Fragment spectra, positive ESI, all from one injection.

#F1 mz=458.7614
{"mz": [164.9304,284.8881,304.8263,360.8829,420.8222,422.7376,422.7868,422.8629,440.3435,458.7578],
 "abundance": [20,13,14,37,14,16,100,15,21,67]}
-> Mass differences fit HCl to 422.7868, 2 H2O to 422.7376. Eluted at 89 s.

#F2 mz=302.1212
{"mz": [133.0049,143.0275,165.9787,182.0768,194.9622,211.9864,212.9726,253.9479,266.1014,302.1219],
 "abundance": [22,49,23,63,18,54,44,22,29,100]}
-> Ion formula probably C11H21NNaO7+. A better scan would help confirm this. Eluted at 119 s.

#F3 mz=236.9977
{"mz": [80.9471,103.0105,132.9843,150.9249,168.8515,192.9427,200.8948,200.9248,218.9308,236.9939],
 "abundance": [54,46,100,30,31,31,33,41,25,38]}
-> Reads as inorganic or metal-containing ion. A better scan would help confirm this. Estimated probability 0.78. Eluted at 134 s.

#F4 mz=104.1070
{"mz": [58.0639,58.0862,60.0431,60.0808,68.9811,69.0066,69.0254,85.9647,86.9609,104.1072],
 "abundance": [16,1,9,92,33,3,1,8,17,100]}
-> Peaks explained: 60.0808 C3H10N+, 60.0431 C2H6NO+, 58.0639 C3H8N+. Likely Choline, C[N+](C)(C)CCO (C5H14NO, [M]+). Likely class: Organonitrogen compounds. Estimated probability 0.88. Eluted at 137 s.
Chance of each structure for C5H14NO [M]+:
- Choline, C[N+](C)(C)CCO: 88%
- something else: 12%

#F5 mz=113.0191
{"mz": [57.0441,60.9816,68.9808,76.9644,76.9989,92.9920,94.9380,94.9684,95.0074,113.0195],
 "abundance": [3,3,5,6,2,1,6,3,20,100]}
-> Mass differences fit H2O to 95.0074, 2 H2O to 76.9989. Eluted at 149 s.

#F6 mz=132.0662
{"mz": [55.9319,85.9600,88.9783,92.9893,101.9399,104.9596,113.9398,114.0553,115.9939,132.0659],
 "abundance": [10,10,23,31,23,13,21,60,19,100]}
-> Mass differences fit H2O to 114.0553. Eluted at 156 s.

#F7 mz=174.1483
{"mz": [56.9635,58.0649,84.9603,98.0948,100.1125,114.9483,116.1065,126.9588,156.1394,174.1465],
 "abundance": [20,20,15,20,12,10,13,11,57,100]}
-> Main product ions: 156.1394 C9H18NO+, 98.0948 C6H12N+, 58.0649 C3H8N+. Likely formula C9H19NO2 ([M+H]+, ion C9H20NO2+). Estimated probability 0.89. Eluted at 161 s.

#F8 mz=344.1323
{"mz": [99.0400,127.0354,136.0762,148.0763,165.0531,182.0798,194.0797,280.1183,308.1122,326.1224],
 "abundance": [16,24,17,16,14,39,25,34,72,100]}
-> Assigned ions: 326.1224 C15H20NO7+, 308.1122 C15H18NO6+, 182.0798 C9H12NO3+. Likely N-Fructosyl tyrosine, O=C(O)C(Cc1ccc(O)cc1)NCC1(O)OC(CO)C(O)C1O or a close isomer (C15H21NO8, [M+H]+). Estimated probability 0.80. Eluted at 174 s.
Chance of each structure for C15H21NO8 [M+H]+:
- N-Fructosyl tyrosine, O=C(O)C(Cc1ccc(O)cc1)NCC1(O)OC(CO)C(O)C1O: 24%
- N-(1-deoxy-fructopyranos-1-yl)-tyrosine betaine, O=C(O)C(Cc1ccc(O)cc1)NCC1(O)OCC(O)C(O)C1O: 15%
- O=C(O)C(Cc1ccc(O)cc1)NCC(=O)C(O)C(O)C(O)CO: 3%
- something else: 58%

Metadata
Source: Mus musculus
Instrument: 6545 Q-TOF LC/MS
Material: bronchoalveolar lavage fluid
Latitude and longitude as deposited: 40.00 N, 83.02 W
Extract: chloroform-methanol-water (1:3:1)
Treatment: ARDS, LPS
Health: ARDS
Study: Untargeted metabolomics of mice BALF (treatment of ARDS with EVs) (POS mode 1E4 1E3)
